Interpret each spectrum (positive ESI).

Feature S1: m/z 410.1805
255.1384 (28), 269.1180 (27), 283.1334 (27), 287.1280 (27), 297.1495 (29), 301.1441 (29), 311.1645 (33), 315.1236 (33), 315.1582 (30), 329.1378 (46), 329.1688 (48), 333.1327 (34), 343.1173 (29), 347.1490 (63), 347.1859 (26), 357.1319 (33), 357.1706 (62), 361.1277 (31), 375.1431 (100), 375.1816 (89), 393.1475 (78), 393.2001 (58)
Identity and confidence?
Best ion formula, uncertain: C20H28NO8+. Another ion of the same compound would help confirm this. Retention 374 s.

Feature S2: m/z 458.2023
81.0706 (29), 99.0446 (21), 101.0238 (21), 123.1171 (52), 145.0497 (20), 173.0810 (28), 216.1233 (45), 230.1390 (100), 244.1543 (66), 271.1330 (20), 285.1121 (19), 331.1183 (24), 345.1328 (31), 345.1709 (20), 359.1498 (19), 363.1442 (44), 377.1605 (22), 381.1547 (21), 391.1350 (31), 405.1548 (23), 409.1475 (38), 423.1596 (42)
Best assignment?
Best ion formula, uncertain: C21H32NO10+. Retention 377 s.
Peak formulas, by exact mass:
  405.1548 C21H25O8+ (2 H2O + NH3 lost)
  381.1547 C19H25O8+ (C2H7NO2 lost)
  377.1605 C20H25O7+ (CH7NO3 lost)
  363.1442 C19H23O7+ (C2H9NO3 lost)
  359.1498 C20H23O6+ (CH9NO4 lost)
  345.1709 C20H25O5+ (CH7NO5 lost)
  331.1183 C18H19O6+ (C3H13NO4 lost)
  244.1543 C12H22NO4+
  230.1390 C11H20NO4+
  216.1233 C10H18NO4+
  173.0810 C8H13O4+
  145.0497 C6H9O4+
  123.1171 C9H15+
  101.0238 C4H5O3+
  99.0446 C5H7O2+
  81.0706 C6H9+

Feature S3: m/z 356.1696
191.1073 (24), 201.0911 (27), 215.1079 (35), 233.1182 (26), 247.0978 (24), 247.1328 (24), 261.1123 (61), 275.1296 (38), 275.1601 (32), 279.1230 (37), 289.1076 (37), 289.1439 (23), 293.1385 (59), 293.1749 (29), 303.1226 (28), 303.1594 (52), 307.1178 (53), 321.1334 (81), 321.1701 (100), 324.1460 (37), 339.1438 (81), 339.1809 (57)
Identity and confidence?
Ion formula C17H26NO7+; adduct and structure open. Retention 382 s.
Peak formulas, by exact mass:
  324.1460 C16H22NO6+ (CH4O lost)
  321.1334 C17H21O6+ (H2O + NH3 lost)
  307.1178 C16H19O6+ (CH7NO lost)
  293.1385 C16H21O5+ (CH5NO2 lost)
  289.1076 C16H17O5+ (CH9NO2 lost)
  279.1230 C15H19O5+ (C2H7NO2 lost)
  275.1296 C16H19O4+ (CH7NO3 lost)
  261.1123 C15H17O4+ (C2H9NO3 lost)
  247.1328 C15H19O3+ (C2H7NO4 lost)
  247.0978 C14H15O4+ (C3H11NO3 lost)
  233.1182 C14H17O3+ (C3H9NO4 lost)
  215.1079 C14H15O2+ (C3H11NO5 lost)
  191.1073 C12H15O2+ (C5H11NO5 lost)

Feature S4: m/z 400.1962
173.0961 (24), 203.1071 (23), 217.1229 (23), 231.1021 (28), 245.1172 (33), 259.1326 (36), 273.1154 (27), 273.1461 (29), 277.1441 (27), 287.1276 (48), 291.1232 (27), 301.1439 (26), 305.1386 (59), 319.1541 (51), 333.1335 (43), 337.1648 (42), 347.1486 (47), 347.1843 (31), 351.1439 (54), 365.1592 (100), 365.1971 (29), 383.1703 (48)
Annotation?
C19H30NO8+; most likely C19H26O8 as [M+NH4]+. No structure assigned. Retention 392 s.
Peak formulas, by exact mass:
  383.1703 C19H27O8+ (NH3 lost)
  351.1439 C18H23O7+ (CH7NO lost)
  337.1648 C18H25O6+ (CH5NO2 lost)
  333.1335 C18H21O6+ (CH9NO2 lost)
  319.1541 C18H23O5+ (CH7NO3 lost)
  305.1386 C17H21O5+ (C2H9NO3 lost)
  301.1439 C18H21O4+ (CH9NO4 lost)
  291.1232 C16H19O5+ (C3H11NO3 lost)
  277.1441 C16H21O4+ (C3H9NO4 lost)
  217.1229 C14H17O2+ (C5H13NO6 lost)
  203.1071 C13H15O2+ (C6H15NO6 lost)
  173.0961 C12H13O+

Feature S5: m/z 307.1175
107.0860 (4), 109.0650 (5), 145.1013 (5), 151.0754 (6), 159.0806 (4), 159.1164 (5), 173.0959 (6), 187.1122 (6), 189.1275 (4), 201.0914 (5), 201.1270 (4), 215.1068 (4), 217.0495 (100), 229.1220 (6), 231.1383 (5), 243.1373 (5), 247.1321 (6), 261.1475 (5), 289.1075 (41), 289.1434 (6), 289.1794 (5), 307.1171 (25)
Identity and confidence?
Ion formula C16H19O6+; adduct and structure open. This scan alone may not settle the call. Retention 400 s.
Peak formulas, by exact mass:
  307.1171 precursor
  289.1075 C16H17O5+ (H2O lost)
  217.0495 C12H9O4+ (C4H10O2 lost)
  215.1068 C14H15O2+ (C2H4O4 lost)
  201.0914 C13H13O2+ (C3H6O4 lost)
  187.1122 C13H15O+ (C3H4O5 lost)
  173.0959 C12H13O+ (C4H6O5 lost)
  159.1164 C12H15+ (C4H4O6 lost)
  151.0754 C9H11O2+ (C7H8O4 lost)
  145.1013 C11H13+ (C5H6O6 lost)
  109.0650 C7H9O+ (C9H10O5 lost)

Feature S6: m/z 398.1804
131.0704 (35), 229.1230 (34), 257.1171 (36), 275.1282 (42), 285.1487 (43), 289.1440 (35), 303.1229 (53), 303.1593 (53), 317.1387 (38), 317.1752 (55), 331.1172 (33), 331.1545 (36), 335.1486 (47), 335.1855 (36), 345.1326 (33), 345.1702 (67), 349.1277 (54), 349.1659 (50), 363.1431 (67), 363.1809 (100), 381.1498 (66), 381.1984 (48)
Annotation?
C19H28NO8+; most likely C19H24O8 as [M+NH4]+. No structure assigned. Retention 406 s.

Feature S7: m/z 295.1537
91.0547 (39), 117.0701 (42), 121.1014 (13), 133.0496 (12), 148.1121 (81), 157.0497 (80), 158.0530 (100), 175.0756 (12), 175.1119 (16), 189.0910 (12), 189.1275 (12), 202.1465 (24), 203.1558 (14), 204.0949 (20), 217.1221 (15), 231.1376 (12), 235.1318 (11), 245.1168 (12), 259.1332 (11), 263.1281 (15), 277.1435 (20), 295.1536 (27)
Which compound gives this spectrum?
C16H23O5+; most likely C16H22O5 as [M+H]+. No structure assigned. This scan alone may not settle the call. Retention 406 s.
Peak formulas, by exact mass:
  295.1536 precursor
  277.1435 C16H21O4+ (H2O lost)
  263.1281 C15H19O4+ (CH4O lost)
  259.1332 C16H19O3+ (2 H2O lost)
  217.1221 C14H17O2+ (C2H6O3 lost)
  204.0949 C16H12+•
  189.1275 C13H17O+ (C3H6O4 lost)
  189.0910 C12H13O2+ (C4H10O3 lost)
  175.1119 C12H15O+ (C4H8O4 lost)
  175.0756 C11H11O2+ (C5H12O3 lost)
  157.0497 C7H9O4+ (C9H14O lost)
  133.0496 C5H9O4+ (C11H14O lost)
  121.1014 C9H13+ (C7H10O5 lost)
  117.0701 C9H9+ (C7H14O5 lost)
  91.0547 C7H7+

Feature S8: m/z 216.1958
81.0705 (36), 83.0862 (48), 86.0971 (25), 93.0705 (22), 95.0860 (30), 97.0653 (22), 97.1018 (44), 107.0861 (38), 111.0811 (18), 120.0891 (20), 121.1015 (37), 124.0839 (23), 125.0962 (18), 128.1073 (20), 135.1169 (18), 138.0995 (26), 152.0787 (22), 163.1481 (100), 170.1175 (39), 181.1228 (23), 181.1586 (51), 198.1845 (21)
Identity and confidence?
C12H26NO2+; most likely C12H25NO2 as [M+H]+. No structure assigned. Retention 407 s.
Ranked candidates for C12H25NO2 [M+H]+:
  12-hydroxydodecanamide, NC(=O)CCCCCCCCCCCO 0.16
  12-Aminododecanoic acid, NCCCCCCCCCCCC(=O)O 0.04
  none of these 0.80
Peak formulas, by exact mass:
  181.1586 C12H21O+ (H2O + NH3 lost)
  163.1481 C12H19+ (2 H2O + NH3 lost)
  135.1169 C10H15+ (C2H11NO2 lost)
  128.1073 C7H14NO+ (C5H12O lost)
  121.1015 C9H13+ (C3H13NO2 lost)
  111.0811 C7H11O+ (C5H15NO lost)
  107.0861 C8H11+ (C4H15NO2 lost)
  97.1018 C7H13+ (C5H13NO2 lost)
  97.0653 C6H9O+ (C6H17NO lost)
  95.0860 C7H11+ (C5H15NO2 lost)
  93.0705 C7H9+ (C5H17NO2 lost)
  86.0971 C5H12N+ (C7H14O2 lost)
  83.0862 C6H11+ (C6H15NO2 lost)
  81.0705 C6H9+ (C6H17NO2 lost)

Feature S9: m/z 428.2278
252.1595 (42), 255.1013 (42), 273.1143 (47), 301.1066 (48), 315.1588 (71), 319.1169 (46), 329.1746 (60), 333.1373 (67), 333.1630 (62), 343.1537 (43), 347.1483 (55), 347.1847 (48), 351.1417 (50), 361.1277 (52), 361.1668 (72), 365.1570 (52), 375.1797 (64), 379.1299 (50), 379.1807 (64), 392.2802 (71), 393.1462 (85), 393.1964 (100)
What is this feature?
Best ion formula, uncertain: C21H34NO8+. Another ion of the same compound would help confirm this. Retention 416 s.

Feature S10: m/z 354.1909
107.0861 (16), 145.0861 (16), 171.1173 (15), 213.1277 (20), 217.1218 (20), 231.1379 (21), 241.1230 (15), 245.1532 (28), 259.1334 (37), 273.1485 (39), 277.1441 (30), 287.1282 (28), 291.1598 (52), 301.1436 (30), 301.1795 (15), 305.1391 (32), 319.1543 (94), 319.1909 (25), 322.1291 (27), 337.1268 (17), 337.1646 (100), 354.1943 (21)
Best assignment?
C18H28NO6+; most likely C18H24O6 as [M+NH4]+. No structure assigned. Retention 418 s.
Peak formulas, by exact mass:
  354.1943 precursor
  319.1543 C18H23O5+ (H2O + NH3 lost)
  305.1391 C17H21O5+ (CH7NO lost)
  301.1436 C18H21O4+ (2 H2O + NH3 lost)
  291.1598 C17H23O4+ (CH5NO2 lost)
  287.1282 C17H19O4+ (CH9NO2 lost)
  277.1441 C16H21O4+ (C2H7NO2 lost)
  273.1485 C17H21O3+ (CH7NO3 lost)
  259.1334 C16H19O3+ (C2H9NO3 lost)
  241.1230 C16H17O2+ (C2H11NO4 lost)
  231.1379 C15H19O2+ (C3H9NO4 lost)
  213.1277 C15H17O+ (C3H11NO5 lost)
  171.1173 C13H15+ (C5H13NO6 lost)
  145.0861 C7H13O3+
  107.0861 C8H11+

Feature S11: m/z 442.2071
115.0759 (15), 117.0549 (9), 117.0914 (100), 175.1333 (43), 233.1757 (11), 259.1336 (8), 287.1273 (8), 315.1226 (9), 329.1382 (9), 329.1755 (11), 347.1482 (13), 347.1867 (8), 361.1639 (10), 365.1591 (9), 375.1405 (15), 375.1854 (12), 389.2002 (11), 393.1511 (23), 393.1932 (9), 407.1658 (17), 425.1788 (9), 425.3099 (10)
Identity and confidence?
C21H32NO9+; most likely C21H28O9 as [M+NH4]+. No structure assigned. Retention 423 s.
Peak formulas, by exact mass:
  347.1867 C20H27O5+ (CH5NO4 lost)
  329.1755 C20H25O4+ (CH7NO5 lost)
  259.1336 C16H19O3+ (C5H13NO6 lost)
  233.1757 C12H25O4+
  175.1333 C9H19O3+
  117.0914 C6H13O2+
  117.0549 C5H9O3+
  115.0759 C6H11O2+

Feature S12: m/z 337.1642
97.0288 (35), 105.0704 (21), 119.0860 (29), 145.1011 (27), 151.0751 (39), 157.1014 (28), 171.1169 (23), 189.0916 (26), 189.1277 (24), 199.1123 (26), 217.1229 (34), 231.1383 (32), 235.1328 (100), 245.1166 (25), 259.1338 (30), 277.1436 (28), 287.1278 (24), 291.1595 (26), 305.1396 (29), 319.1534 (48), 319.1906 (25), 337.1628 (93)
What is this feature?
Losses from the precursor: CH4O to 305.1396, CH2O2 to 291.1595, C2H4O2 to 277.1436, C6H12O6 to 157.1014. Low-mass fragments fit 171.1169 C13H15+, 157.1014 C12H13+, 119.0860 C9H11+, 105.0704 C8H9+, 97.0288 C5H5O2+. No confident formula. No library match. Retention 437 s.

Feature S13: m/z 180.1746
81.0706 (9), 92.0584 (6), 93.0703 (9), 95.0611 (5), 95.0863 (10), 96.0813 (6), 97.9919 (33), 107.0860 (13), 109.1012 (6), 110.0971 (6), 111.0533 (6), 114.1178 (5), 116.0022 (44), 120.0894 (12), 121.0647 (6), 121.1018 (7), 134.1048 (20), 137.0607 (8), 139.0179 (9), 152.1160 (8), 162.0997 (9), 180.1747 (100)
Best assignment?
C12H22N+; most likely C12H21N as [M+H]+. No structure assigned. Retention 443 s.

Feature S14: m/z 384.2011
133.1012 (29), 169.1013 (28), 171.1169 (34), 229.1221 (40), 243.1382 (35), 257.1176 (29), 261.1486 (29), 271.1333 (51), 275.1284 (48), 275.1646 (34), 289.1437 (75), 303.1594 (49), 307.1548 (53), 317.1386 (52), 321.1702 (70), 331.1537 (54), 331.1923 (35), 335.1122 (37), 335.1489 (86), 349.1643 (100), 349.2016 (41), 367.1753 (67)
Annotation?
C19H30NO7+; most likely C19H26O7 as [M+NH4]+. No structure assigned. Retention 445 s.
Peak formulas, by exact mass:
  367.1753 C19H27O7+ (NH3 lost)
  321.1702 C18H25O5+ (CH5NO2 lost)
  317.1386 C18H21O5+ (CH9NO2 lost)
  307.1548 C17H23O5+ (C2H7NO2 lost)
  303.1594 C18H23O4+ (CH7NO3 lost)
  289.1437 C17H21O4+ (C2H9NO3 lost)
  275.1646 C17H23O3+ (C2H7NO4 lost)
  275.1284 C16H19O4+ (C3H11NO3 lost)
  271.1333 C17H19O3+ (C2H11NO4 lost)
  261.1486 C16H21O3+ (C3H9NO4 lost)
  257.1176 C16H17O3+ (C3H13NO4 lost)
  243.1382 C16H19O2+ (C3H11NO5 lost)
  171.1169 C13H15+
  169.1013 C13H13+
  133.1012 C10H13+

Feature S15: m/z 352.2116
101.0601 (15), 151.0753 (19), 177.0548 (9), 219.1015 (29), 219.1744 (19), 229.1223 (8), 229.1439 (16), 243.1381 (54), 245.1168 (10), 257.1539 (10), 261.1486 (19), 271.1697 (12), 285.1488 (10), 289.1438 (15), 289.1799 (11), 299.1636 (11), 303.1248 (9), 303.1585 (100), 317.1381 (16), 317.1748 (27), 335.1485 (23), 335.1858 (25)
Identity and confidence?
C19H30NO5+; most likely C19H26O5 as [M+NH4]+. No structure assigned. Retention 446 s.
Peak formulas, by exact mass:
  335.1858 C19H27O5+ (NH3 lost)
  317.1748 C19H25O4+ (H2O + NH3 lost)
  289.1799 C18H25O3+ (CH5NO2 lost)
  289.1438 C17H21O4+ (C2H9NO lost)
  285.1488 C18H21O3+ (CH9NO2 lost)
  271.1697 C18H23O2+ (CH7NO3 lost)
  261.1486 C16H21O3+ (C3H9NO2 lost)
  257.1539 C17H21O2+ (C2H9NO3 lost)
  243.1381 C16H19O2+ (C3H11NO3 lost)
  229.1439 C12H21O4+ (C7H9NO lost)
  219.1744 C15H23O+ (C4H7NO4 lost)
  219.1015 C13H15O3+ (C6H15NO2 lost)
  177.0548 C10H9O3+ (C9H21NO2 lost)
  151.0753 C9H11O2+
  101.0601 C5H9O2+

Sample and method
MS platform: Q Exactive
Preparation in this study: Solid-phase extraction (PPL) of seawater DOM; 2D-LC with first-dimension fractionation, then reversed-phase LC-MS/MS on Q Exactive, acidic and basic conditions.
Study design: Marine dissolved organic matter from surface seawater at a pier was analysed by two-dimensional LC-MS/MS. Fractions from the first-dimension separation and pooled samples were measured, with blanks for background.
Method: acidic mobile phase
Run type: pooled QC
Dataset: 2D-DOM I
Keywords: DOM, Metabolomics, Non-targted Metabolomics
